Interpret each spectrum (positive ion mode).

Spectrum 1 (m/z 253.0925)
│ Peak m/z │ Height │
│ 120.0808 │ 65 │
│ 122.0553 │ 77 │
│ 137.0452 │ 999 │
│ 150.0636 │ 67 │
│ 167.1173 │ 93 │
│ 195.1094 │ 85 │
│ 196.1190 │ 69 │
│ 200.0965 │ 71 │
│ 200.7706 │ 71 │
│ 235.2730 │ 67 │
[M+H]+ of C10H12N4O4; a weak lead is Deoxyinosine, O=c1[nH]cnc2c1ncn2C1CC(O)C(CO)O1 or something close to it. Retention time: 1.1 min.
Annotated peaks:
  120.0808: C8H10N+ loss of C2H3N3O4
  137.0452: C5H5N4O+ loss of C5H8O3
Structure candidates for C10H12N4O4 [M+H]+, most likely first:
  Deoxyinosine, O=c1[nH]cnc2c1ncn2C1CC(O)C(CO)O1: 0.10
  O=c1[nH]cnc2c1ncn2C1OC(CO)CC1O: 0.04
  not listed: 0.86

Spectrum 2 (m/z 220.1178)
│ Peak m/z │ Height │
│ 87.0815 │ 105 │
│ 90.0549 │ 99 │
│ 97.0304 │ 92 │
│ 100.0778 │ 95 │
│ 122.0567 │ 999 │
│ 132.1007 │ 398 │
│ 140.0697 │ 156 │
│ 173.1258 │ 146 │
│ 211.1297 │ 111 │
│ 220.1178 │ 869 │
Tentative composition C9H18NO5+. A better scan would help confirm this. Retention time: 1.1 min.
Annotated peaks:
  87.0815: C5H11O+ loss of C4H7NO4
  90.0549: C3H8NO2+ loss of C6H10O3
  140.0697: C7H10NO2+ loss of C2H8O3
  220.1178: C9H18NO5+ precursor

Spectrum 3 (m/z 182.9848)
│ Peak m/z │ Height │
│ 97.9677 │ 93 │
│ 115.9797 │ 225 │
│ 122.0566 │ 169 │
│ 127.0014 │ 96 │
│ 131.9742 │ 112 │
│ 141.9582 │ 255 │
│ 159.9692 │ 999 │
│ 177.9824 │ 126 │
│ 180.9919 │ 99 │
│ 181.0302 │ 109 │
Likely inorganic or metal-containing ion. A better scan would help confirm this. Retention time: 1.1 min.

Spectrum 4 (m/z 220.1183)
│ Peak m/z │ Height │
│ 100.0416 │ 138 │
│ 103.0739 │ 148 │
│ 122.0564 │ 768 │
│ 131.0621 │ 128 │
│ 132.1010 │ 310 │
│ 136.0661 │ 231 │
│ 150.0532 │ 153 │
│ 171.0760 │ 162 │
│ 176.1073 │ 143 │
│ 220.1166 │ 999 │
Tentative composition C9H18NO5+. A better scan would help confirm this. Retention time: 1.1 min.

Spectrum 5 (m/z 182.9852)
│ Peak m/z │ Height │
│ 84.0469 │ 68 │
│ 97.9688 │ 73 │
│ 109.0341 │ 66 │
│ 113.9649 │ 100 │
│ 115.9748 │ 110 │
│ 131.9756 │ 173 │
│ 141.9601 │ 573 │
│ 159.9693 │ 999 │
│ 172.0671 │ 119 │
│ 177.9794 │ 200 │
Likely inorganic or metal-containing ion. Retention time: 1.2 min.

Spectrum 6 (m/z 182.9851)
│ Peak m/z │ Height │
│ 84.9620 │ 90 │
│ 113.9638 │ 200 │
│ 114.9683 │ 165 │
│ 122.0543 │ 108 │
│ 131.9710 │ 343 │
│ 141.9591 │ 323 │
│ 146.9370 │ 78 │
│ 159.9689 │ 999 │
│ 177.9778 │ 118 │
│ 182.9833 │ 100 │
Likely inorganic or metal-containing ion. Retention time: 1.2 min.

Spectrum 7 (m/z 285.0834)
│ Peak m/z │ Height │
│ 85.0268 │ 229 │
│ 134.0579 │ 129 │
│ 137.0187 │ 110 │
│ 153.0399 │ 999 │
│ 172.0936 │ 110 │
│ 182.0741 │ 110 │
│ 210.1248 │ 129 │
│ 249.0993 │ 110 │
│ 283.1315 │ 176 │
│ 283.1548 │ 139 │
Tentative composition C10H13N4O6+. Retention time: 1.3 min.
Annotated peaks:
  137.0187: C2H5N2O5+ loss of C8H8N2O
Structure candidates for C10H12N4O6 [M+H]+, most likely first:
  O=c1[nH][nH]c(=O)c2c1ncn2C1OC(CO)C(O)C1O: 0.05
  O=c1[nH]cnc2c1[nH]c(=O)n2C1OC(CO)C(O)C1O: 0.05
  not listed: 0.90

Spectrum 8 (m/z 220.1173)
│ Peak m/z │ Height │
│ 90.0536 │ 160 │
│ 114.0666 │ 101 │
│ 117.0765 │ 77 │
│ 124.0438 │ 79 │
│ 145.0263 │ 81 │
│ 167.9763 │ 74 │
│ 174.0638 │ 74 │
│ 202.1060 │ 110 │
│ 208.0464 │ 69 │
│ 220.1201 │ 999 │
Mass differences fit H2O to 202.1060. Retention time: 1.4 min.

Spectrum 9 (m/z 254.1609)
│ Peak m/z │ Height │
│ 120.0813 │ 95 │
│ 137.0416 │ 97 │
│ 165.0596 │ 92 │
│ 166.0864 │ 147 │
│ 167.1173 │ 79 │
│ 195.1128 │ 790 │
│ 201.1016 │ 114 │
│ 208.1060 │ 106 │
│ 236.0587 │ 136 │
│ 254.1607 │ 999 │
Ion C11H20N5O2+, likely [M+H]+ of C11H19N5O2; structure open. A better scan would help confirm this. Retention time: 1.4 min.
Annotated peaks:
  120.0813: C8H10N+ loss of C3H10N4O2
  166.0864: C9H12NO2+ loss of C2H8N4
  167.1173: C9H15N2O+ loss of C2H5N3O
  195.1128: C10H15N2O2+ loss of CH5N3
  254.1607: C11H20N5O2+ precursor
Structure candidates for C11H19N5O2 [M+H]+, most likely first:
  Verpacamide A, NC(N)=NCCCC1NC(=O)C2CCCN2C1=O: 0.49
  not listed: 0.51

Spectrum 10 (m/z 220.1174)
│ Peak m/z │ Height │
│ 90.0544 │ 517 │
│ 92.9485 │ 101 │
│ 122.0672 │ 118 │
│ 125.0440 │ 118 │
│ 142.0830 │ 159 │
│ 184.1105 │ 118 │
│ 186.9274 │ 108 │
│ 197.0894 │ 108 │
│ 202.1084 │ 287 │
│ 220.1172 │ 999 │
Ion C9H18NO5+, likely [M+H]+ of C9H17NO5; structure open. Retention time: 1.4 min.

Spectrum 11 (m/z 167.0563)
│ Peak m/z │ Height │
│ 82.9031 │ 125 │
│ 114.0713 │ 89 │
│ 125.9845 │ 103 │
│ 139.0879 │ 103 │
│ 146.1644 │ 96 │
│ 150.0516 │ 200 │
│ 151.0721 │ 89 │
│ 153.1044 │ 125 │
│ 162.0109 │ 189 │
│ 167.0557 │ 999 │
Unassigned. Retention time: 1.4 min.

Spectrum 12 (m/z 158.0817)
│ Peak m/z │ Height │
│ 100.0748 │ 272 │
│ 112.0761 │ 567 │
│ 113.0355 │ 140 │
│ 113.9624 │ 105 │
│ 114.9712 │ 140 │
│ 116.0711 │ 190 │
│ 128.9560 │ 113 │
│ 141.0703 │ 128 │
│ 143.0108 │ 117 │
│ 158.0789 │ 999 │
Mass differences fit C2H2O to 116.0711, CH2O2 to 112.0761. Tentative formulas, best first: C7H12NO3+, score 0.58. If right, neutral C7H11NO3, [M+H]+. If C7H12NO3+: fragment formulas: 116.0711 C5H10NO2+, 112.0761 C6H10NO+, 100.0748 C5H10NO+. Retention time: 1.4 min.

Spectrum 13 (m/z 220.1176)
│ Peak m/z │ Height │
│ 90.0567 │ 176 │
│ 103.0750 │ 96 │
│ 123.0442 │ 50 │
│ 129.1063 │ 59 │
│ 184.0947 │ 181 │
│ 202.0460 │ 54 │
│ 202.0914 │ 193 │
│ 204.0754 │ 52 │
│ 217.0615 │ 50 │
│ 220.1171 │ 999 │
Tentative composition C9H18NO5+. Retention time: 1.4 min.

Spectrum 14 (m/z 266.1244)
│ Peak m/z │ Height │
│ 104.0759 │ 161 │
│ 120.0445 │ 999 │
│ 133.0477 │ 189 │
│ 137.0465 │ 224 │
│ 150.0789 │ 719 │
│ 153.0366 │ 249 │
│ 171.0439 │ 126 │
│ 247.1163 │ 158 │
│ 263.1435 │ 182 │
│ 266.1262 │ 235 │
Tentative composition C11H16N5O3+. A better scan would help confirm this. Retention time: 1.4 min.
Annotated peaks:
  120.0445: C7H6NO+ loss of C4H10N4O2
  137.0465: C5H5N4O+ loss of C6H11NO2
  171.0439: C9H5N3O+•
  266.1262: C11H16N5O3+ precursor

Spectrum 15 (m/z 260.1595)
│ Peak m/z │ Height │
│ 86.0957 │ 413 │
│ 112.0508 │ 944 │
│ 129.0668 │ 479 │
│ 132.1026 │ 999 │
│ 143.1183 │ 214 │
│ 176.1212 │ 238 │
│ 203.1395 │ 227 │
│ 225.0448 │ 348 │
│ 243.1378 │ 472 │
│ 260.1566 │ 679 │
Small ions: 86.0957 C5H12N+. Commonly read as 86.0957 (leucine or isoleucine immonium), though other structures fit. Retention time: 1.4 min.

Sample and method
Organism or sample type: Mus musculus
MS platform: maXis
Study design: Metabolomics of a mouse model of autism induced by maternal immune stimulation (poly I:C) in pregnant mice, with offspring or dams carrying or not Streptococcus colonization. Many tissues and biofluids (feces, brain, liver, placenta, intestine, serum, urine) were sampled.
Sample metadata: treatment: poly I:C, Streptococcus; material: cecum
Dataset: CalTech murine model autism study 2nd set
